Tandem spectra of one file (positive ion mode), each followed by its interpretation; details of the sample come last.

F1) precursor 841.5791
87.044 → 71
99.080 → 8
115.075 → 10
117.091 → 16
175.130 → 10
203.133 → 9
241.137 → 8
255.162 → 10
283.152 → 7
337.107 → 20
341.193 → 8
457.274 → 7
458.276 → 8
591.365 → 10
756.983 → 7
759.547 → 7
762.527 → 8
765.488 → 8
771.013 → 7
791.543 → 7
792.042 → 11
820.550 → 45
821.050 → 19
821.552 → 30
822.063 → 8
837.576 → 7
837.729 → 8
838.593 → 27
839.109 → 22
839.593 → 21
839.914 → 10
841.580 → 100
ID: Low-mass fragments fit 117.091 C6H13O2+, 115.075 C6H11O2+, 87.044 C4H7O2+. No confident formula. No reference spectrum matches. tR 9.2 min.

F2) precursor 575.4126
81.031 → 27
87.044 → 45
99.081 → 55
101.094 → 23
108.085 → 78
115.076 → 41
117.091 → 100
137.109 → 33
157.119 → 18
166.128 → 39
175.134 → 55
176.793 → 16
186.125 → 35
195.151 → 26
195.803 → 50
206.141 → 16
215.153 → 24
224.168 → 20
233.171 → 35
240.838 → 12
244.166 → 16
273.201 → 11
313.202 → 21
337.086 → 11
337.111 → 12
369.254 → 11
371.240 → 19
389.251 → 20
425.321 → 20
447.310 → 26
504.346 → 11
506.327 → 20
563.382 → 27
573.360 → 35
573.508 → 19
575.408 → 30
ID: Low-mass fragments fit 115.076 C6H11O2+, 99.081 C6H11O+, 87.044 C4H7O2+. No confident formula. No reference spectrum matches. tR 9.1 min.

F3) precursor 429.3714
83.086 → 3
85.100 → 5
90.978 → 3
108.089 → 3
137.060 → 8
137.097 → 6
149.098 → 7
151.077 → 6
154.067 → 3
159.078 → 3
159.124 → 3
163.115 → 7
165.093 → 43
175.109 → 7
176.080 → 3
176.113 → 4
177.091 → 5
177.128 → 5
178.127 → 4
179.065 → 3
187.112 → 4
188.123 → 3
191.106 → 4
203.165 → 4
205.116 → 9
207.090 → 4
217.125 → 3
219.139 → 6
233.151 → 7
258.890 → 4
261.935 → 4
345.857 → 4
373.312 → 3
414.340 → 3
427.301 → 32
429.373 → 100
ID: Tentative composition C29H49O2+. tR 9.2 min.

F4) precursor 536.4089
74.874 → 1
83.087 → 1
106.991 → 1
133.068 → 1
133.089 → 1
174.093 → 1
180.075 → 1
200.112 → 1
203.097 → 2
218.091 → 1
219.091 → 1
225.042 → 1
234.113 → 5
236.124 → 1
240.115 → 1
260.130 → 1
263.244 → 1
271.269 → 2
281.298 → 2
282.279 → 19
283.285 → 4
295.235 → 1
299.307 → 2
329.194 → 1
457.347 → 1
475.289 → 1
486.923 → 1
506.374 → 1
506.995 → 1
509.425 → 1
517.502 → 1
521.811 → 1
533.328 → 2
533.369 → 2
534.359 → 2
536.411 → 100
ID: Tentative composition C35H54NO3+. This scan alone may not settle the call. tR 9.2 min.
Assigned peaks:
234.113 C13H16NO3+
282.279 C18H36NO+
457.347 C33H45O+ (loss of C2H9NO2)
536.411 precursor

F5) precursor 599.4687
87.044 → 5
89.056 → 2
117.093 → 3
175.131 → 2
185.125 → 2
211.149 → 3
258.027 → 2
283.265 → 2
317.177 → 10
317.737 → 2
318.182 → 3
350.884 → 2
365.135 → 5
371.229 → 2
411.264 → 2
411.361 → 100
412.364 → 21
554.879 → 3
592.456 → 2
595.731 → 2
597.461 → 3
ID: Tentative composition C38H63O5+. This scan alone may not settle the call. tR 9.2 min.
Assigned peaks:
87.044 C4H7O2+
317.177 C19H25O4+
411.361 C29H47O+

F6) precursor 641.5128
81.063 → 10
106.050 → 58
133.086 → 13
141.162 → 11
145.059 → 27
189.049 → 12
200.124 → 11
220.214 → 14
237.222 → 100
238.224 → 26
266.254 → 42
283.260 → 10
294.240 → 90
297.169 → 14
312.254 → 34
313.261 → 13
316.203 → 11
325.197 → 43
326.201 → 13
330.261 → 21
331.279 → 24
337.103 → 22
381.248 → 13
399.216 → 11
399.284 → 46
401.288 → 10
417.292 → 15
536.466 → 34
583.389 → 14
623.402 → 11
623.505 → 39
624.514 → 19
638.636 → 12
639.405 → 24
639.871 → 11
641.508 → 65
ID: Ion formula C36H69N2O7+; adduct and structure open. This scan alone may not settle the call. tR 9.2 min.

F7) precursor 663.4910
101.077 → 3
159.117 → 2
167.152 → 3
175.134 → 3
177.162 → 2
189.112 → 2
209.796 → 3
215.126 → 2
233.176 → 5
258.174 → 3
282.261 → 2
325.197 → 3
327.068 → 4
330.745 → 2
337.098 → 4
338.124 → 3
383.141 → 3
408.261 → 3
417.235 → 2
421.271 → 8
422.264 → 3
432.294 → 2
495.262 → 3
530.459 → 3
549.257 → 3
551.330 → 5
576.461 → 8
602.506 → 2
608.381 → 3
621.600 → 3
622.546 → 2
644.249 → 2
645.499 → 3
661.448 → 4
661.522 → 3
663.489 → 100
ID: Tentative composition C36H68N2NaO7+. This scan alone may not settle the call. tR 9.2 min.

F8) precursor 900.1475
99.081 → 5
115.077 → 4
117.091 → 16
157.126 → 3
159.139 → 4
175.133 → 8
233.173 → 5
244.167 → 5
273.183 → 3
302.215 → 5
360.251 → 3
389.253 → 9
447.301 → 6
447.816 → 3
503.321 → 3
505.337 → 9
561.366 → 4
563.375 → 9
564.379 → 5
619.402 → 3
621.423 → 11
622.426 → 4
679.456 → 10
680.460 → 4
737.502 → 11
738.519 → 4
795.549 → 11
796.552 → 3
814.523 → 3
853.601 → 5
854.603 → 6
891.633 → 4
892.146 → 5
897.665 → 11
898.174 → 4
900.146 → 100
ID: Low-mass fragments fit 159.139 C9H19O2+, 117.091 C6H13O2+, 99.081 C6H11O+. No confident formula. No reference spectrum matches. tR 9.3 min.

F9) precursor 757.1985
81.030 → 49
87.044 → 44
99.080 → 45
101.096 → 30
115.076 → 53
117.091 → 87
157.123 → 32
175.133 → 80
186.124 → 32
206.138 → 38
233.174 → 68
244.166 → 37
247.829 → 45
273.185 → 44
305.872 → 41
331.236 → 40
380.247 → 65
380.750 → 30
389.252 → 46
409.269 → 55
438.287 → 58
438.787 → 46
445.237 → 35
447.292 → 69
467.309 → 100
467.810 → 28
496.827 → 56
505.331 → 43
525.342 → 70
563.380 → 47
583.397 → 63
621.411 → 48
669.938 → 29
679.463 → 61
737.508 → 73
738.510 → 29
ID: Low-mass fragments fit 157.123 C9H17O2+, 115.076 C6H11O2+, 101.096 C6H13O+, 87.044 C4H7O2+. No confident formula. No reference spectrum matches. tR 9.2 min.

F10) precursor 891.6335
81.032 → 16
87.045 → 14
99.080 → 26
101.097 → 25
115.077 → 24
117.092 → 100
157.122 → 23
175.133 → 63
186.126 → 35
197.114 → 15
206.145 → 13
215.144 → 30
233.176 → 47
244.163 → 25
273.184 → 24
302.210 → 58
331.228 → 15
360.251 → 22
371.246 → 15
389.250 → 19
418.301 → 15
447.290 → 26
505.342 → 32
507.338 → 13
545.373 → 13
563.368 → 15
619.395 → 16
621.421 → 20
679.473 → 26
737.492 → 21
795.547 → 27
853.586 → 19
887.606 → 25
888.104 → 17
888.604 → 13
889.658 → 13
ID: Low-mass fragments fit 117.092 C6H13O2+, 101.097 C6H13O+, 87.045 C4H7O2+. No confident formula. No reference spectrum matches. tR 9.3 min.

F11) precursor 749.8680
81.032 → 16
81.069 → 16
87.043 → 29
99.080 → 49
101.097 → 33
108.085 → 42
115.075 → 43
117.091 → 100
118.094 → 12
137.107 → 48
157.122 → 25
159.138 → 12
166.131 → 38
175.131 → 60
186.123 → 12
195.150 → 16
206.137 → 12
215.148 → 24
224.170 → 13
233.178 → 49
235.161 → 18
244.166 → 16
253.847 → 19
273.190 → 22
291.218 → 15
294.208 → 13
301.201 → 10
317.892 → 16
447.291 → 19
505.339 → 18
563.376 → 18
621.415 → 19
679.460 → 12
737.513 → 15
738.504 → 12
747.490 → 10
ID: Low-mass fragments fit 137.107 C8H13N2+, 81.069 C6H9+. No confident formula. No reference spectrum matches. tR 9.2 min.

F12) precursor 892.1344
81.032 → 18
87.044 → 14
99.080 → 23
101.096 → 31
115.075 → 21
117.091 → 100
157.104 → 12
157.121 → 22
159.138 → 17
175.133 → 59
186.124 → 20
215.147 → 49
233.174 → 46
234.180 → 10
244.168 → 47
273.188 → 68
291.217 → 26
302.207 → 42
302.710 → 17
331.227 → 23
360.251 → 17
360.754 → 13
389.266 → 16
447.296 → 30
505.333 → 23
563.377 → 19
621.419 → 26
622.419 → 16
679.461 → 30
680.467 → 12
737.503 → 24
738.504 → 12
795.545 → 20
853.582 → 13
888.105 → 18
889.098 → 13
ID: Low-mass fragments fit 159.138 C9H19O2+, 87.044 C4H7O2+. No confident formula. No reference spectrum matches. tR 9.3 min.

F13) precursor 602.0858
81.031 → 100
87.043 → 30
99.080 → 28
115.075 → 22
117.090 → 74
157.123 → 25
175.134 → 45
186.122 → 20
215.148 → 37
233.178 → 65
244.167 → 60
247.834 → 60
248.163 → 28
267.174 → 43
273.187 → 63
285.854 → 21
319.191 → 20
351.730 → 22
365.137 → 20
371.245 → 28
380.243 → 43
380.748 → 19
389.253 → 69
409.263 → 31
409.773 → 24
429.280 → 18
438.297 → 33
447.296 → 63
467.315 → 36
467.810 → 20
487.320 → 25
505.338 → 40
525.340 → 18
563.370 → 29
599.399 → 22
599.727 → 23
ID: Low-mass fragments fit 157.123 C9H17O2+, 87.043 C4H7O2+. No confident formula. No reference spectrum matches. tR 9.3 min.

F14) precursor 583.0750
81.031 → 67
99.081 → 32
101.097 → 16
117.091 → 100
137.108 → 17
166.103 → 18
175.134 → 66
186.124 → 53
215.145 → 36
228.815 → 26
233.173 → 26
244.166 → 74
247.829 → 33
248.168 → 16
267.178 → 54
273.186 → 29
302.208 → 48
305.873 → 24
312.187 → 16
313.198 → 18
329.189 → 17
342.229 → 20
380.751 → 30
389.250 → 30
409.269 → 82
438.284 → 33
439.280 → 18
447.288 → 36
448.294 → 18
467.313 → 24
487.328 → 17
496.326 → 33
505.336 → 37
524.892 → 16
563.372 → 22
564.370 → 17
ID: Low-mass fragments fit 137.108 C8H13N2+, 117.091 C6H13O2+, 101.097 C6H13O+, 99.081 C6H11O+. No confident formula. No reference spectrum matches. tR 9.1 min.

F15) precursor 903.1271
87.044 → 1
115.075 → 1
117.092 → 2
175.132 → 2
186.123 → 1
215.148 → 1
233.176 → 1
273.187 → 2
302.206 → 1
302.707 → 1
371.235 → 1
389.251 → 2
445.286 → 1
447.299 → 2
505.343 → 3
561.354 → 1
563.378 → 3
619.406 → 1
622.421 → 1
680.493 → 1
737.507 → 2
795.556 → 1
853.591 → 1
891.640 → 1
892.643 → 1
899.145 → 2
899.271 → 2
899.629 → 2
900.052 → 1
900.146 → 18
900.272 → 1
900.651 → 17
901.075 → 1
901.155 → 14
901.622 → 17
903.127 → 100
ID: Low-mass fragments fit 117.092 C6H13O2+, 87.044 C4H7O2+. No confident formula. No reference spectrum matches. tR 9.3 min.

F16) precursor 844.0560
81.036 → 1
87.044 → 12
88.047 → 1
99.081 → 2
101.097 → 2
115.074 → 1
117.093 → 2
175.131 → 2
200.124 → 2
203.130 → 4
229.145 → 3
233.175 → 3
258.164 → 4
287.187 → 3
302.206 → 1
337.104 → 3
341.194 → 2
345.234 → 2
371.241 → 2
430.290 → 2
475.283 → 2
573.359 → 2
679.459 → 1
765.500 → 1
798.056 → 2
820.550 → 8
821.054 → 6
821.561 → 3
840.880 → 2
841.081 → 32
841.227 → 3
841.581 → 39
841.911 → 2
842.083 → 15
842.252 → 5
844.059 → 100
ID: Low-mass fragments fit 99.081 C6H11O+, 87.044 C4H7O2+. No confident formula. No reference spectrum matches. tR 9.2 min.

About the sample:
Sample origin: Homo sapiens
MS platform: maXis
Material: feces
Study: Danone fermentation study
Keywords: fecal, fermentation, fermented foods
Accession: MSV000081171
